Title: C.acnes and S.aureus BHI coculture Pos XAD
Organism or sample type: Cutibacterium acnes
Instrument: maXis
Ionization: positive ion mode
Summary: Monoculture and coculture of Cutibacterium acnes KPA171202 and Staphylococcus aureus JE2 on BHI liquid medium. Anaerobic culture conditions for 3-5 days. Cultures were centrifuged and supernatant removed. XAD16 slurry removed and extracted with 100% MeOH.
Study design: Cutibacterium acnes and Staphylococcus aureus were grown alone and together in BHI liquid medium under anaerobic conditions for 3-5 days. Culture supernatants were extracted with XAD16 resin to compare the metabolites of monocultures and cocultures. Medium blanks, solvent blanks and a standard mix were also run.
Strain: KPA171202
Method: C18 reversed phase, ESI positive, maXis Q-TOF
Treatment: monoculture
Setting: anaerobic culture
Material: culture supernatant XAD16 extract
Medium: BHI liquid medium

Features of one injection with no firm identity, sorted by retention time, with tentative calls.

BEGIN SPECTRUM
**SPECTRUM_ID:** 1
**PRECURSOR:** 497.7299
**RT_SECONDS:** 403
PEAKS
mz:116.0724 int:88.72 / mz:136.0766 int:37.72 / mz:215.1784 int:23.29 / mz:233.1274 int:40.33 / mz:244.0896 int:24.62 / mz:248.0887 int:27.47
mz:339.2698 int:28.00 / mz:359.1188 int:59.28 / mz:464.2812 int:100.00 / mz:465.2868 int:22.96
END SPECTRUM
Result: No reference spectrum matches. No formula scored well. Low-mass fragments fit 116.0724 C5H10NO2+.

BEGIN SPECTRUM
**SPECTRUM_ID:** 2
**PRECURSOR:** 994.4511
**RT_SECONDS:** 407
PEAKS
mz:233.1285 int:39.53 [C9H13N8+] / mz:261.1230 int:85.60 [C10H13N8O+] / mz:262.1280 int:21.03 / mz:359.1184 int:36.16 / mz:376.1859 int:100.00 / mz:377.1916 int:20.29
mz:506.1870 int:34.52 / mz:591.2806 int:24.66 / mz:619.2697 int:47.80 / mz:994.4476 int:20.45 [C47H64N9O15+ precursor]
END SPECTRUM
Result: Best ion formula, uncertain: C47H64N9O15+. Estimated probability 0.61.

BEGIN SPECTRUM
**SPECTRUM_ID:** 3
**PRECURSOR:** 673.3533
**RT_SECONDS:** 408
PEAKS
mz:183.1460 int:9.48 / mz:201.1207 int:11.52 / mz:227.1044 int:8.67 / mz:229.1569 int:19.62 / mz:244.1281 int:13.79 / mz:245.1127 int:14.15
mz:545.2899 int:26.88 / mz:628.3336 int:12.98 [C30H47N5NaO8+ (CH3NO lost)] / mz:656.3193 int:8.91 / mz:673.3558 int:100.00 [C31H50N6NaO9+ precursor]
END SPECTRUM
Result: Ion C31H50N6NaO9+, likely [M+Na]+ of C31H50N6O9; structure open. This scan alone may not settle the call. Estimated probability 0.72.

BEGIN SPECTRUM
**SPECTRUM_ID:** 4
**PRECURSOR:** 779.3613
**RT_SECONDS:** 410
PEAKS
mz:155.0809 int:3.54 [C5H12N2NaO2+] / mz:229.1541 int:6.60 [C9H22N2NaO3+] / mz:244.1296 int:9.39 / mz:245.1122 int:4.06 / mz:259.0888 int:4.05 / mz:551.2384 int:4.19
mz:610.2918 int:5.14 / mz:680.2886 int:30.40 [C35H42N3O11+ (C2H10N3Na lost)] / mz:681.3042 int:10.13 / mz:779.3623 int:100.00 [C37H52N6NaO11+ precursor]
END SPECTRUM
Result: Best ion formula, uncertain: C37H52N6NaO11+. This ion alone may not settle the call. Estimated probability 0.71.

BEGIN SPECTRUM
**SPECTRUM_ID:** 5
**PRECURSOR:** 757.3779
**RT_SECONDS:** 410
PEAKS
mz:199.1071 int:19.82 [C7H13N5O2+•] / mz:227.1029 int:51.07 / mz:229.1195 int:12.81 [C10H17N2O4+] / mz:247.1286 int:8.45 / mz:267.1345 int:49.49 / mz:268.1364 int:9.30
mz:326.1713 int:6.37 / mz:344.1802 int:100.00 / mz:345.1837 int:16.04 / mz:414.2036 int:7.52
END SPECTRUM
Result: Best ion formula, uncertain: C37H53N6O11+. Estimated probability 0.78.

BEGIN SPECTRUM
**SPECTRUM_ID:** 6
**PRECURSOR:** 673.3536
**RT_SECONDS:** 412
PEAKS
mz:266.1107 int:2.87 / mz:402.2379 int:5.58 / mz:462.2315 int:6.35 [C28H32NO5+] / mz:545.2930 int:26.71 / mz:546.2974 int:6.58 / mz:628.3340 int:14.50 [C30H47N5NaO8+ (CH3NO lost)]
mz:629.3414 int:4.43 [C30H48N5NaO8+•] / mz:656.3278 int:7.08 [C31H47N5NaO9+ (NH3 lost)] / mz:657.3340 int:2.80 / mz:673.3534 int:100.00 [C31H50N6NaO9+ precursor]
END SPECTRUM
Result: Ion C31H50N6NaO9+, likely [M+Na]+ of C31H50N6O9; structure open. Estimated probability 0.77.

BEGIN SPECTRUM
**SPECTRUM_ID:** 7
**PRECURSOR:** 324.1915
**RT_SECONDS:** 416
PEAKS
mz:150.0805 int:14.99 [C8H10N2O+•] / mz:151.1245 int:21.91 [C9H15N2+ (C7H11NO4 lost)] / mz:167.1193 int:12.28 [C9H15N2O+ (C7H11NO3 lost)] / mz:178.0740 int:13.23 [C9H10N2O2+•] / mz:179.1176 int:100.00 / mz:181.1337 int:10.38
mz:184.1387 int:8.75 / mz:207.1123 int:44.97 / mz:208.1165 int:13.37 / mz:244.1276 int:13.37
END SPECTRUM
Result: Ion C16H26N3O4+, likely [M+H]+ of C16H25N3O4; structure open. Class: Carboxylic acids and derivatives. This scan alone may not settle the call. Estimated probability 0.83.

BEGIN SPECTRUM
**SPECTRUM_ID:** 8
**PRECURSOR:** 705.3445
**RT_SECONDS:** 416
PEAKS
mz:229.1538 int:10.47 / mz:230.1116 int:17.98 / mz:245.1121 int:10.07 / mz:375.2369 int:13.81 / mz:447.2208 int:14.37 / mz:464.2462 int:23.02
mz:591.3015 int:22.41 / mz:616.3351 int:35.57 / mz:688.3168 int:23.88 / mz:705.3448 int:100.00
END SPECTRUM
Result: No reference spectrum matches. Tentative formulas, best first: C36H50N4NaO9+ 0.17; C42H49N4O4S+ 0.10.

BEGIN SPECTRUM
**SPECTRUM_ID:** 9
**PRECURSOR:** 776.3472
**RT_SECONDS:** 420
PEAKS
mz:136.0761 int:22.85 [C8H10NO+] / mz:159.0773 int:29.57 [C6H11N2O3+] / mz:197.1267 int:11.81 [C5H17N4O4+] / mz:203.1028 int:100.00 / mz:204.1092 int:11.30 / mz:225.1229 int:12.48
mz:366.1646 int:9.65 / mz:383.1918 int:23.57 / mz:411.1841 int:58.59 / mz:412.1924 int:12.54
END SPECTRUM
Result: Ion C35H50N7O13+, likely [M+H]+ of C35H49N7O13; structure open. Class: Polypeptides. Estimated probability 0.87.

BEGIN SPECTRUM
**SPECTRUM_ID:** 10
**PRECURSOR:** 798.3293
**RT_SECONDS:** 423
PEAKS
mz:244.1267 int:4.63 [C5H18N5O6+] / mz:397.1826 int:4.29 / mz:441.1665 int:4.77 / mz:459.1849 int:66.50 / mz:460.1887 int:14.34 / mz:461.1835 int:5.58
mz:574.2124 int:14.45 / mz:575.2115 int:5.22 / mz:711.3001 int:8.75 / mz:798.3286 int:100.00 [C35H49N7NaO13+ precursor]
END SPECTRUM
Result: Ion C35H49N7NaO13+, likely [M+Na]+ of C35H49N7O13; structure open. Class: Polypeptides. This ion alone may not settle the call. Estimated probability 0.87.

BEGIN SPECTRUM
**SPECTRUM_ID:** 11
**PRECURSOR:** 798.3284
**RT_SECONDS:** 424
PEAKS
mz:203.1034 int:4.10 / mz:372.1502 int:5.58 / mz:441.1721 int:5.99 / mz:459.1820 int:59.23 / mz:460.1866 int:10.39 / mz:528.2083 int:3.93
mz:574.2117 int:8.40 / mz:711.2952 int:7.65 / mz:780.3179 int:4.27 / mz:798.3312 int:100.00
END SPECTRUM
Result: Ion C35H49N7NaO13+, likely [M+Na]+ of C35H49N7O13; structure open. Class: Polypeptides. This ion alone may not settle the call. Estimated probability 0.86.

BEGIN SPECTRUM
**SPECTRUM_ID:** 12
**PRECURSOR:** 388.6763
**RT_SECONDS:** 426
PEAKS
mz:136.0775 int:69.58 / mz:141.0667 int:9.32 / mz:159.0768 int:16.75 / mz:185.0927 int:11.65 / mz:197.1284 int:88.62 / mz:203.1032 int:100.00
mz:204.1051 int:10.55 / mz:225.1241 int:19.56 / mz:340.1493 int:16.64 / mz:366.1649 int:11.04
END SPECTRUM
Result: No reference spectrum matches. No formula scored well. Low-mass fragments fit 159.0768 C6H11N2O3+, 141.0667 C6H9N2O2+, 136.0775 C8H10NO+. Possible markers: 136.0775 (tyrosine immonium).

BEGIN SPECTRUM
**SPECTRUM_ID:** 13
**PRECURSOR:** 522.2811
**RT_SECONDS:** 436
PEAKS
mz:120.0816 int:12.70 [C8H10N+] / mz:148.0050 int:100.00 / mz:150.0072 int:10.43 / mz:156.0814 int:10.43 [C11H10N+] / mz:170.0622 int:11.40 / mz:358.2108 int:11.32
mz:486.2650 int:71.97 / mz:487.2738 int:23.85 / mz:488.2742 int:11.40 / mz:504.2754 int:15.69
END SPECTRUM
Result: Tentatively Taurodeoxycholic acid, CC(CCC(=O)NCCS(=O)(=O)O)C1CCC2C3CCC4CC(O)CCC4(C)C3CC(O)C12C (C26H45NO6S, [M+Na]+). This scan alone may not settle the call. Estimated probability 0.51.
Ranked candidates for C26H45NO6S [M+Na]+: Taurodeoxycholic acid, CC(CCC(=O)NCCS(=O)(=O)O)C1CCC2C3CCC4CC(O)CCC4(C)C3CC(O)C12C, p=0.51; other, p=0.49

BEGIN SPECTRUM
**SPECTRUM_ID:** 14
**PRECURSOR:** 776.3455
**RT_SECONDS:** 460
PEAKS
mz:136.0780 int:32.40 / mz:159.0761 int:29.25 / mz:203.1019 int:100.00 / mz:211.1434 int:15.37 [C9H17N5O+•] / mz:225.1239 int:16.56 / mz:340.1528 int:17.11
mz:383.1907 int:23.85 / mz:411.1859 int:76.37 / mz:412.1911 int:18.15 / mz:574.2498 int:22.19
END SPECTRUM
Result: Ion C35H50N7O13+, likely [M+H]+ of C35H49N7O13; structure open. Class: Polypeptides. Estimated probability 0.90.

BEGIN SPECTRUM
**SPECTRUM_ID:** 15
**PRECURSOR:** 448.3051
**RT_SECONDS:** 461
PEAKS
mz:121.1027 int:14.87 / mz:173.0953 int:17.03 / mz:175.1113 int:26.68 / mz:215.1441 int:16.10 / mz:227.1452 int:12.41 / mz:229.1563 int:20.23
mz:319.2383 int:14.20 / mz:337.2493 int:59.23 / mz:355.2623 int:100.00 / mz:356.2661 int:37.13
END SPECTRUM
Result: Composition C26H42NO5+; not identified further. This scan alone may not settle the call.

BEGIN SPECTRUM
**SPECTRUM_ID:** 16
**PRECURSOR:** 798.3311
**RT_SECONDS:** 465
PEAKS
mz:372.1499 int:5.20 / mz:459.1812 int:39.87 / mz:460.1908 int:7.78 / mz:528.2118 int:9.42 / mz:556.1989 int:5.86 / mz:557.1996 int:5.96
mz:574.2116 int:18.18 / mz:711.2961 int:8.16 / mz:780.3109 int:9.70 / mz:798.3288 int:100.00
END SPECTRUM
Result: Ion C35H49N7NaO13+, likely [M+Na]+ of C35H49N7O13; structure open. This ion alone may not settle the call. Estimated probability 0.84.

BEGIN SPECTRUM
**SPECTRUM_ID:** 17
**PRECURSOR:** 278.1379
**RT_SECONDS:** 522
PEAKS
mz:120.0834 int:30.44 / mz:121.0293 int:7.99 [C7H5O2+ (C8H15NO2 lost)] / mz:121.0845 int:6.06 / mz:149.0238 int:100.00 [C8H5O3+ (C7H15NO lost)] / mz:150.0290 int:17.14 / mz:155.0839 int:4.96
mz:163.0336 int:4.32 / mz:167.0389 int:5.42 / mz:185.0798 int:5.54 / mz:206.1188 int:5.07 [C12H16NO2+ (C3H4O2 lost)]
END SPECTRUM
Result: Best ion formula, uncertain: C15H20NO4+. Class: Carboxylic acids and derivatives. This scan alone may not settle the call. Estimated probability 0.86.

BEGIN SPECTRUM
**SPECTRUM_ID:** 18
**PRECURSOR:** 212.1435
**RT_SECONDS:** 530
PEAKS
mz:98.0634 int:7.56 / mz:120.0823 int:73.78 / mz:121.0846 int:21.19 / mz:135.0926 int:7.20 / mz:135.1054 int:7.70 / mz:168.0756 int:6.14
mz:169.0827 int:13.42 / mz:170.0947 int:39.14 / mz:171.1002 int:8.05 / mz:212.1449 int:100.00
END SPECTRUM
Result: Composition C15H18N+; not identified further. This scan alone may not settle the call.

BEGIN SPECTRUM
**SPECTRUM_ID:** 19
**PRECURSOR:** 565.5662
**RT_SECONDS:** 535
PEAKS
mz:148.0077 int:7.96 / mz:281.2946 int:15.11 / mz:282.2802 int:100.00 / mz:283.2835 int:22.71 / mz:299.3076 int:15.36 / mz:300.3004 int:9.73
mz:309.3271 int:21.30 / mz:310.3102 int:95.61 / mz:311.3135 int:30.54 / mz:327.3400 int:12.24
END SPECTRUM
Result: Tentatively N-[2-(hexadecanoylamino)ethyl]octadecanamide, CCCCCCCCCCCCCCCCCC(=O)NCCNC(=O)CCCCCCCCCCCCCCC or a related isomer (C36H72N2O2, [M+H]+).

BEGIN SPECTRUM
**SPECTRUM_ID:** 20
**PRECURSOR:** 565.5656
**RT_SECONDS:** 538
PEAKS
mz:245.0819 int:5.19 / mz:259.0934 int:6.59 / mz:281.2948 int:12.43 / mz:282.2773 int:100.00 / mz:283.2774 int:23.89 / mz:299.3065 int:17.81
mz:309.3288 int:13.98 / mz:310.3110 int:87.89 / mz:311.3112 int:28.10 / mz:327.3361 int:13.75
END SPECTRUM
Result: Composition C36H73N2O2+; not identified further. This scan alone may not settle the call.

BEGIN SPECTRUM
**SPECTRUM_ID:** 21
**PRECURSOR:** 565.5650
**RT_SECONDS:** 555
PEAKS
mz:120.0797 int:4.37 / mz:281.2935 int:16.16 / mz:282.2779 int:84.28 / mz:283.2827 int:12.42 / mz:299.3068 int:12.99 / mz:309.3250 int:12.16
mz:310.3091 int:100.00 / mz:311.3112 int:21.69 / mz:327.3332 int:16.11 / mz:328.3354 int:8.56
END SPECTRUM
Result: Composition C36H73N2O2+; not identified further. This scan alone may not settle the call.

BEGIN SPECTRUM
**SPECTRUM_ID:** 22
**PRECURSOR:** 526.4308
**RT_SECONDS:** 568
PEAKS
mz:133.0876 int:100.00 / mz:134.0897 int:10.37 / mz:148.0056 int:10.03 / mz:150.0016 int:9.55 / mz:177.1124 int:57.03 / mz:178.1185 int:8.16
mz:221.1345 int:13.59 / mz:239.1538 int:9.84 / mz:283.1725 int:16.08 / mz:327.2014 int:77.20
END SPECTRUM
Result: Best ion formula, uncertain: C27H60NO8+. The call may need more than this one scan. Estimated probability 0.73.
Ranked candidates for C27H56O8 [M+NH4]+: CCCCCCCCCCCCCOCCOCCOCCOCCOCCOCCOCCO, p=0.07; CCCCCCCCCCCC(C)OCCOCCOCCOCCOCCOCCOCCO (in silico), p=0.06; CC(C)CCCCCCCCCCOCCOCCOCCOCCOCCOCCOCCO, p=0.03; other, p=0.84

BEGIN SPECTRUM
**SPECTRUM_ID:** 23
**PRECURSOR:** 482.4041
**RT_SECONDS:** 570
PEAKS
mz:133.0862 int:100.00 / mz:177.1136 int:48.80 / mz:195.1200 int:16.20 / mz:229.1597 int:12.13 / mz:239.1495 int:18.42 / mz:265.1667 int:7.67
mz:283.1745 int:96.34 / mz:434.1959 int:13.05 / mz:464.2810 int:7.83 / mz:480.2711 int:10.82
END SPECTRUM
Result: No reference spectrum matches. No formula scored well.

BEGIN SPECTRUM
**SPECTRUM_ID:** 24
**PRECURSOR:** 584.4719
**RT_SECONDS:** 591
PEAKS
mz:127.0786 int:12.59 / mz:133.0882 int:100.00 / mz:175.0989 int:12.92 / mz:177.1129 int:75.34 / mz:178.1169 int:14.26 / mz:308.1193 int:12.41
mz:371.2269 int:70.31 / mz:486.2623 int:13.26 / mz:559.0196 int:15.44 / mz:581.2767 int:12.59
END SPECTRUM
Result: Best ion formula, uncertain: C30H66NO9+. This scan alone may not settle the call.

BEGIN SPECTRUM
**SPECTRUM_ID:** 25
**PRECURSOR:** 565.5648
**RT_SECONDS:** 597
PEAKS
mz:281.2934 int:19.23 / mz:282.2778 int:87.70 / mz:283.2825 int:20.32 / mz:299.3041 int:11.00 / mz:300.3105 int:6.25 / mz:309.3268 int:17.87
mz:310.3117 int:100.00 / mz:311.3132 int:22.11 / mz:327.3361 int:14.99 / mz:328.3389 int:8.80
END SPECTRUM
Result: Composition C36H73N2O2+; not identified further. This scan alone may not settle the call.

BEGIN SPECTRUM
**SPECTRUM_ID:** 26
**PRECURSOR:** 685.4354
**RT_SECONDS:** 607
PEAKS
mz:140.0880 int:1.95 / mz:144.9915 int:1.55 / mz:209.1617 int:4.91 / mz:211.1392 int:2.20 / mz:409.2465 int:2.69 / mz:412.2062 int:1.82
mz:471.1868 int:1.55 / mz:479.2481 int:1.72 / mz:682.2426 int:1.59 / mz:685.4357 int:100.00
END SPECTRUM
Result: Composition C42H63NaO4P+; not identified further. This ion alone may not settle the call.

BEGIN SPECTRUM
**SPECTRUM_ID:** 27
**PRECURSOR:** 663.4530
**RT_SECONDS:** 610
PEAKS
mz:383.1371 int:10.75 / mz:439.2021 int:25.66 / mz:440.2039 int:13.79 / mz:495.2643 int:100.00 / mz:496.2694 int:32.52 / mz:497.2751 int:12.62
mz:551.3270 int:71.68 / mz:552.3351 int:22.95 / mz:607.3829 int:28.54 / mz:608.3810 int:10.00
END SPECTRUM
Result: Best ion formula, uncertain: C42H64O4P+. This ion alone may not settle the call.

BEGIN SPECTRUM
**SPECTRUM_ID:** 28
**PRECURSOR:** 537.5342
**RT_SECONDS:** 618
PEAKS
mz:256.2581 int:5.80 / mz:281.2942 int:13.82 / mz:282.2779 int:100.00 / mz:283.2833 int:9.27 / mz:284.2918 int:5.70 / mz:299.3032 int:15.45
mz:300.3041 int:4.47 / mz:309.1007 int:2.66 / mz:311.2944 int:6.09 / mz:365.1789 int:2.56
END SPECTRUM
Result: Composition C34H69N2O2+; not identified further. This scan alone may not settle the call.

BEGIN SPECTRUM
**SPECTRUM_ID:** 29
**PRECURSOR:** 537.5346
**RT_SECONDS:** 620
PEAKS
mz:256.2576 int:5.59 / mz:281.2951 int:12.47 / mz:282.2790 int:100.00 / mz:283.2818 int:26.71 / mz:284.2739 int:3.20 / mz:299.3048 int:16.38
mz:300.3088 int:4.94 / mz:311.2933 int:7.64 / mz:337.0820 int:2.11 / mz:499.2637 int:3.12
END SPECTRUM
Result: Composition C34H69N2O2+; not identified further. This scan alone may not settle the call.

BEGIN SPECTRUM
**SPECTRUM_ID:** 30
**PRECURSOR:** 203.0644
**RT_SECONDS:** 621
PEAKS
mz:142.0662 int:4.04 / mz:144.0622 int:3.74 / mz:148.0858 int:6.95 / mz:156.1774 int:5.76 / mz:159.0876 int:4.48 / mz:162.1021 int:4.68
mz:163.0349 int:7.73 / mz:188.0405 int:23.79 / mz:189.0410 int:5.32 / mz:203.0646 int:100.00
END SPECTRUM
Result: Composition C11H11N2S+; not identified further. This scan alone may not settle the call.

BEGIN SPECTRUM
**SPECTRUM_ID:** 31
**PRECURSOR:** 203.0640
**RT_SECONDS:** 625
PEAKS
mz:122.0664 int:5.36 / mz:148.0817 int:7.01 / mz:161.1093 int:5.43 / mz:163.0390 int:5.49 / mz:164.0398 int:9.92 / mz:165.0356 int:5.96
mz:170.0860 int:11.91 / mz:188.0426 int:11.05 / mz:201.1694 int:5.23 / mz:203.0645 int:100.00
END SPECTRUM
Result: Composition C11H11N2S+; not identified further. This scan alone may not settle the call.

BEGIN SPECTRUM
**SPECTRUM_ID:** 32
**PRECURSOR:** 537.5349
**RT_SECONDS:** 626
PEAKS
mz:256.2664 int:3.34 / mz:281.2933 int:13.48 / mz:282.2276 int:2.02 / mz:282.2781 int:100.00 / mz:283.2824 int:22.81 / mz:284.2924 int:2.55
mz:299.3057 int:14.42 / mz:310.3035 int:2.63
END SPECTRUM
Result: Composition C34H69N2O2+; not identified further. This scan alone may not settle the call.

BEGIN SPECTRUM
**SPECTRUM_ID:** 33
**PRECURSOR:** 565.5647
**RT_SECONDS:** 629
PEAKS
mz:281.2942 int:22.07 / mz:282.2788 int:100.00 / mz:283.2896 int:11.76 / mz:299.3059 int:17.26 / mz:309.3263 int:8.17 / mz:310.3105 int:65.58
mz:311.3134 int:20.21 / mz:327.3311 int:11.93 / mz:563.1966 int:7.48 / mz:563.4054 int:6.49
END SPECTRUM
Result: Composition C36H73N2O2+; not identified further. This scan alone may not settle the call.

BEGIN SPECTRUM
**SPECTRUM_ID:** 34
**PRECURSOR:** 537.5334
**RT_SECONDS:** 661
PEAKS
mz:195.0634 int:2.58 / mz:210.0526 int:2.46 / mz:251.0324 int:2.99 / mz:281.2935 int:15.08 / mz:282.2794 int:100.00 [C18H36NO+] / mz:283.2804 int:29.64
mz:284.2830 int:3.04 / mz:299.3043 int:17.88 / mz:300.3007 int:5.04 / mz:537.5266 int:2.96
END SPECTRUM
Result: Ion C34H69N2O2+, likely [M+H]+ of C34H68N2O2; structure open. This scan alone may not settle the call. Estimated probability 0.74.
Ranked candidates for C34H68N2O2 [M+H]+: N-[2-(hexadecanoylamino)ethyl]hexadecanamide, CCCCCCCCCCCCCCCC(=O)NCCNC(=O)CCCCCCCCCCCCCCC, p=0.22; 2-hexyl-N-[2-(2-hexyldecanoylamino)ethyl]decanamide, CCCCCCCCC(CCCCCC)C(=O)NCCNC(=O)C(CCCCCC)CCCCCCCC, p=0.03; other, p=0.75
